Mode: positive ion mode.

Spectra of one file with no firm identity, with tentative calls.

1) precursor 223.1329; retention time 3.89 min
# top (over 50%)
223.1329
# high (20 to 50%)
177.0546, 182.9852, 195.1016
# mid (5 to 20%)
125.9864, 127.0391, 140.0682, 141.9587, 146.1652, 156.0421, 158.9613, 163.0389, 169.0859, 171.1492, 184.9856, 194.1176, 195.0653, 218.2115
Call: Tentative composition C13H19O3+.

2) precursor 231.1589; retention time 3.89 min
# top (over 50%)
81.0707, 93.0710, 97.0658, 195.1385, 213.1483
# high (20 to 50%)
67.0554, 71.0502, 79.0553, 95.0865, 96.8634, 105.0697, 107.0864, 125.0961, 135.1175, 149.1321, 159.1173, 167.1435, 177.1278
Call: Likely formula C12H22O4 ([M+H]+, ion C12H23O4+). Estimated probability 0.81.
Annotated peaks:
  67.0554 C5H7+ loss of C7H16O4
  71.0502 C4H7O+ loss of C8H16O3
  79.0553 C6H7+ loss of C6H16O4
  81.0707 C6H9+ loss of C6H14O4
  93.0710 C7H9+ loss of C5H14O4
  95.0865 C7H11+ loss of C5H12O4
  97.0658 C6H9O+ loss of C6H14O3
  105.0697 C8H9+ loss of C4H14O4
  107.0864 C8H11+ loss of C4H12O4
  125.0961 C8H13O+ loss of C4H10O3
  135.1175 C10H15+ loss of C2H8O4
  159.1173 C12H15+ loss of H8O4
  167.1435 C11H19O+ loss of CH2O2 + H2O
  177.1278 C12H17O+ loss of 3 H2O
  195.1385 C12H19O2+ loss of 2 H2O
Ranked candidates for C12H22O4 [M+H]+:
  Dodecanedioic acid, O=C(O)CCCCCCCCCCC(=O)O: 0.26
  not listed: 0.74

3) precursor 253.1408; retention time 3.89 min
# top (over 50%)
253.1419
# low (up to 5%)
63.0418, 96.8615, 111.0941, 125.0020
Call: Composition C12H22NaO4+; not identified further. This ion alone may not settle the call.
